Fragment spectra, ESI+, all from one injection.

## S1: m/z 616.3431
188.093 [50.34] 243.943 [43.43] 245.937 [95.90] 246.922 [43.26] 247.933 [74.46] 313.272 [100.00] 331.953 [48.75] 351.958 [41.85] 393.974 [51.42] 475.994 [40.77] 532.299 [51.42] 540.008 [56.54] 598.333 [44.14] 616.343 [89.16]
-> Best ion formula, uncertain: C27H55NO12P+. Some main peaks are unassigned, so the spectrum may be mixed. It comes off at 338 s.

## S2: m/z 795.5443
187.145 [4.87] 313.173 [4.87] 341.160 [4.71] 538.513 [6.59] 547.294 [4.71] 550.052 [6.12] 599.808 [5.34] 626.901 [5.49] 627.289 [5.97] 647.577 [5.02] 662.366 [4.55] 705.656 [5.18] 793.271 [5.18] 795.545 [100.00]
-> Best ion formula, uncertain: C39H80NaO14+. This ion alone may not settle the call. It comes off at 341 s.

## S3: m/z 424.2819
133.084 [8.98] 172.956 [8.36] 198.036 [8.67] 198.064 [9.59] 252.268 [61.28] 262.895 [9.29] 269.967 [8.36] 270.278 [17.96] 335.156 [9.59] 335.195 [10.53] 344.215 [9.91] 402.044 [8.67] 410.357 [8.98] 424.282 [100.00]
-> Best ion formula, uncertain: C20H43NO6P+. This scan alone may not settle the call. It comes off at 346 s.

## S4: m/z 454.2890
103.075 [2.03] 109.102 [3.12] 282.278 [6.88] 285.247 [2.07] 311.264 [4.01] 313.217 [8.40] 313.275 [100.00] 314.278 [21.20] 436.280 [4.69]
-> Formula candidates: C23H40N3O6+ 0.10. It comes off at 348 s.

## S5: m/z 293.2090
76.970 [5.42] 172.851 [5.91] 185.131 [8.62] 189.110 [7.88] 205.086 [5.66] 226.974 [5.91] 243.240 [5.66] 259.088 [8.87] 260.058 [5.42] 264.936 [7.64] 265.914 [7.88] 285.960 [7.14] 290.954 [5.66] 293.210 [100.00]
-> Best ion formula, uncertain: C16H30NaO3+. This ion alone may not settle the call. It comes off at 350 s.

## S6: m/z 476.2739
97.031 [7.42] 164.009 [13.98] 221.825 [8.51] 230.114 [7.64] 308.952 [7.21] 313.277 [35.16] 314.276 [7.21] 384.176 [9.61] 394.953 [8.08] 415.224 [12.23] 433.231 [75.10][C19H39NaO7P+] 434.234 [17.03] 435.246 [7.86] 476.274 [100.00][precursor]
-> Tentatively the lipid LPE 16:0 (C21H44NO7P, [M+Na]+). It comes off at 351 s.

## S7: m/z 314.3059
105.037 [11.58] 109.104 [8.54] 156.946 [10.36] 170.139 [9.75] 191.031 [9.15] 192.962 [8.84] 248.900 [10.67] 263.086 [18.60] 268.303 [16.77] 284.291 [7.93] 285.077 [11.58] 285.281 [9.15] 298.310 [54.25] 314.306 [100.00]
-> Composition C19H40NO2+; not identified further. It comes off at 355 s.

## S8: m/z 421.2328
109.105 [1.85] 136.046 [1.85] 146.981 [12.85][C2H5NaO4P+] 203.037 [1.85] 221.055 [5.03] 226.954 [1.61] 236.241 [1.61] 321.145 [12.90][C12H27NaO6P+] 337.205 [2.32] 347.072 [1.75] 355.215 [1.66] 390.715 [2.09] 405.364 [1.85] 421.233 [100.00][precursor]
-> Tentatively Tri(butoxyethyl)phosphate, CCCCOCCOP(=O)(OCCOCCCC)OCCOCCCC (C18H39O7P, [M+Na]+). Class: Organic phosphoric acids and derivatives. It comes off at 356 s.
Structure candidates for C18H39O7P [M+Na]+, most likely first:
0.64 Tri(butoxyethyl)phosphate, CCCCOCCOP(=O)(OCCOCCCC)OCCOCCCC
0.36 none of these

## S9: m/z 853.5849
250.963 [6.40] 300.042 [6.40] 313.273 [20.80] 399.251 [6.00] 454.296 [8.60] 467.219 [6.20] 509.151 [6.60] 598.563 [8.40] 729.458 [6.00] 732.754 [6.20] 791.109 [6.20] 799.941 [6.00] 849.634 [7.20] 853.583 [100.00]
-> Composition C42H86NaO15+; not identified further. This ion alone may not settle the call. It comes off at 356 s.

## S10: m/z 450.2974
95.086 [6.45][C7H11+] 109.100 [3.60] 123.114 [5.70] 155.011 [7.95][C3H8O5P+] 173.023 [5.40] 278.285 [20.98][C19H36N+] 282.279 [15.14][C18H36NO+] 296.296 [8.25] 313.273 [100.00][C19H37O3+] 314.280 [4.20] 393.242 [6.82] 433.286 [3.82] 436.287 [13.34] 450.299 [43.33][precursor]
-> Tentatively the lipid LPE O-17:2 (C22H44NO6P, [M+H]+). This scan alone may not settle the call. It comes off at 360 s.

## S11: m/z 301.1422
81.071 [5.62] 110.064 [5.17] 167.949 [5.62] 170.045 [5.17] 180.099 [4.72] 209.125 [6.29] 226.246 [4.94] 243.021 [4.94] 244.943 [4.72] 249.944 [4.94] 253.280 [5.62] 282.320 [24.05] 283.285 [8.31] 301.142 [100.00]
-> Best ion formula, uncertain: C16H22NaO4+. This scan alone may not settle the call. It comes off at 364 s.

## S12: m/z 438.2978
155.008 [5.00] 156.021 [5.70] 198.050 [7.98] 221.227 [3.68][C16H29+] 266.284 [27.64][C18H36N+] 284.294 [6.40][C18H38NO+] 285.299 [5.88] 299.256 [8.59][C18H35O3+] 364.264 [3.68] 395.247 [4.56] 419.358 [5.53] 420.288 [9.03][C21H43NO5P+] 436.392 [3.86] 438.299 [100.00][precursor]
-> Best ion formula, uncertain: C21H45NO6P+. It comes off at 365 s.
Structure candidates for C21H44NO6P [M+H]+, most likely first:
0.07 CCCCCCCCCCCCCCCC(O)C(COP(=O)(O)OC)NC(C)=O
0.93 none of these

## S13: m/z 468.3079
81.073 [11.18] 149.097 [22.69][C10H13O+] 180.091 [10.53] 250.138 [11.18] 278.106 [11.51] 299.256 [15.14][C18H35O3+] 327.288 [100.00][C20H39O3+] 328.294 [11.18] 360.085 [14.81] 370.325 [11.18] 407.677 [11.51] 418.337 [10.20] 429.240 [9.87] 468.309 [52.98][precursor]
-> Best ion formula, uncertain: C22H47NO7P+. Class: Glycerophospholipids. It comes off at 366 s.

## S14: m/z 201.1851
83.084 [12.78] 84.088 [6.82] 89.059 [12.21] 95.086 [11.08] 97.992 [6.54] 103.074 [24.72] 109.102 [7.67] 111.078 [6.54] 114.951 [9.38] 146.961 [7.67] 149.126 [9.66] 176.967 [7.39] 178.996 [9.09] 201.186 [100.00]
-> Composition C12H25O2+; not identified further. It comes off at 367 s.

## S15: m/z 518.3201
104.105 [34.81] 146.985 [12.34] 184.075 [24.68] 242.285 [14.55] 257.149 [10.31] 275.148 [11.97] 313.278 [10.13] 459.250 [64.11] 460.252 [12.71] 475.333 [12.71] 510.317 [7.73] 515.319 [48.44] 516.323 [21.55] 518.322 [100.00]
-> Best ion formula, uncertain: C24H50NNaO7P+. It comes off at 367 s.

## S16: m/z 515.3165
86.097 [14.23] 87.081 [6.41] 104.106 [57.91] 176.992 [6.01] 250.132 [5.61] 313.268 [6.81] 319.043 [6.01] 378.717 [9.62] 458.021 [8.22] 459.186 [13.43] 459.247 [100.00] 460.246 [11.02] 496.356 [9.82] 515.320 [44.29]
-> Fragments with one fitting formula: 104.106 C5H14NO+, 87.081 C5H11O+, 86.097 C5H12N+. It comes off at 370 s.

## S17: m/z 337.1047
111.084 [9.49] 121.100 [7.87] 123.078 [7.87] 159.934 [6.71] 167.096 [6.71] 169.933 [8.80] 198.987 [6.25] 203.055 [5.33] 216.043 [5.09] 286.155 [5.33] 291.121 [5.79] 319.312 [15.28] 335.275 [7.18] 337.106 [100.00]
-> Composition C18H18NaO5+; not identified further. This ion alone may not settle the call. It comes off at 373 s.

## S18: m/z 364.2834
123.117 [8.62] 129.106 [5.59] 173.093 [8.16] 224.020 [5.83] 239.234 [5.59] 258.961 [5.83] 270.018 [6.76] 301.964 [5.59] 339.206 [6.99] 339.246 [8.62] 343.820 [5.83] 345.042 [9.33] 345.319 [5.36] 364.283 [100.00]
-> Composition C20H39NNaO3+; not identified further. This ion alone may not settle the call. It comes off at 374 s.

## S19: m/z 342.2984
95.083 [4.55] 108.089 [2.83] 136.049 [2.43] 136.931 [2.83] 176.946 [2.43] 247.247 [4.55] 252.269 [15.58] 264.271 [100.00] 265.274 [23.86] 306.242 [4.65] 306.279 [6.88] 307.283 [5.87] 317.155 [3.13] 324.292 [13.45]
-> Composition C20H40NO3+; not identified further. This scan alone may not settle the call. It comes off at 374 s.

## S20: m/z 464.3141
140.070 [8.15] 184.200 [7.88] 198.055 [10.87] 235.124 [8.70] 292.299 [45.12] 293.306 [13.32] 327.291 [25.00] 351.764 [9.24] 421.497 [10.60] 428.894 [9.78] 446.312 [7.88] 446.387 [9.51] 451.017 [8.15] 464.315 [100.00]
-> Composition C23H47NO6P+; not identified further. This scan alone may not settle the call. It comes off at 377 s.

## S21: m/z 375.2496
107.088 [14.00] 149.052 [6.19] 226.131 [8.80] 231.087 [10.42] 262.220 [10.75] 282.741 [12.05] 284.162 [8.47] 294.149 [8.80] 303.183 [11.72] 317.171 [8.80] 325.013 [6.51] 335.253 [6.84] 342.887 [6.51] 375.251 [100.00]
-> Composition C21H36NaO4+; not identified further. This ion alone may not settle the call. It comes off at 378 s.

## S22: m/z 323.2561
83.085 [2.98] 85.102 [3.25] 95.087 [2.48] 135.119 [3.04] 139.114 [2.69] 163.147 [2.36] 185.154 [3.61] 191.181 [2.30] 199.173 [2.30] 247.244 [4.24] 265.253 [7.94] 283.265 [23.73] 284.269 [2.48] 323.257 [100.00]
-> Best ion formula, uncertain: C20H35O3+. This scan alone may not settle the call. It comes off at 379 s.

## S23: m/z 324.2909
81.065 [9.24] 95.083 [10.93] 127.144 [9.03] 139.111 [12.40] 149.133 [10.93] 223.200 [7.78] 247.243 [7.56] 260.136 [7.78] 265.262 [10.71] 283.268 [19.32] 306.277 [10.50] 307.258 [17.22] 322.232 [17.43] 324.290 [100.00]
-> Best ion formula, uncertain: C20H38NO2+. It comes off at 382 s.

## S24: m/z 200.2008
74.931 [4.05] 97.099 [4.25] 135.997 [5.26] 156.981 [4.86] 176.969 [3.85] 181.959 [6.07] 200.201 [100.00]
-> Best ion formula, uncertain: C12H26NO+. It comes off at 387 s.

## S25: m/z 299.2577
81.068 [13.62] 97.101 [21.50][C7H13+] 123.114 [7.75] 133.101 [12.02][C10H13+] 141.128 [40.33][C9H17O+] 151.113 [8.68] 165.126 [8.95] 181.157 [8.68][C12H21O+] 245.228 [21.36] 253.252 [33.11][C17H33O+] 263.237 [23.23][C18H31O+] 281.248 [26.71][C18H33O2+] 282.314 [7.88] 299.258 [100.00][precursor]
-> Likely formula C18H34O3 ([M+H]+, ion C18H35O3+). It comes off at 388 s.
Structure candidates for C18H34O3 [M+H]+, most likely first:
0.25 10-Oxooctadecanoic acid, CCCCCCCCC(=O)CCCCCCCCC(=O)O
0.05 FA 18:1+1O, CCCCCCCCC1OC1CCCCCCCC(=O)O
0.70 none of these

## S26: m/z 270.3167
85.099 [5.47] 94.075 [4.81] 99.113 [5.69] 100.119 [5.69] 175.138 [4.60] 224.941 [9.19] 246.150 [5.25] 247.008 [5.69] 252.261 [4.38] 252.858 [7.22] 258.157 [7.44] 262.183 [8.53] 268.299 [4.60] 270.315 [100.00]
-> Composition C18H40N+; not identified further. This scan alone may not settle the call. It comes off at 393 s.

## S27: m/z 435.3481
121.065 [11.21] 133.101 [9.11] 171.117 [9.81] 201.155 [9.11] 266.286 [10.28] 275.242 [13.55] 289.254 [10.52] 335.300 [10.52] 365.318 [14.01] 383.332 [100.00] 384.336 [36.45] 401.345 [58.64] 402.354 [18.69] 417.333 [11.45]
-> Composition C27H47O4+; not identified further. It comes off at 394 s.

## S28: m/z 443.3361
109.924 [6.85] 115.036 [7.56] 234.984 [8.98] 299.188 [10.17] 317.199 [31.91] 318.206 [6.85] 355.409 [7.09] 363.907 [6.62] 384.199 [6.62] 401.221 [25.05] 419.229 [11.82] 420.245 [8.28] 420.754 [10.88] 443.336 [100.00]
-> Best ion formula, uncertain: C23H48NaO6+. This ion alone may not settle the call. It comes off at 396 s.

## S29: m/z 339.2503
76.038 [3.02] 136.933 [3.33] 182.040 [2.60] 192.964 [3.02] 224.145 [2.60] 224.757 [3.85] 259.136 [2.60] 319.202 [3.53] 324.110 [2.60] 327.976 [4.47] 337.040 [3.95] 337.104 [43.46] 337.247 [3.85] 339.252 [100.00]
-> Best ion formula, uncertain: C20H35O4+. This scan alone may not settle the call. It comes off at 396 s.

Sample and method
Organism or sample type: Homo sapiens
Instrument: impact
Study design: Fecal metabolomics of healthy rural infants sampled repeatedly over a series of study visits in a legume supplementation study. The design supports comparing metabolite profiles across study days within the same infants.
Clinical group: healthy
Extract: ethanol-water (9:1)
Method: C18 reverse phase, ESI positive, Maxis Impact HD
Material: feces
Time: day 18
Title: Malawi Legume Study
Keywords: Stool, metabolomics
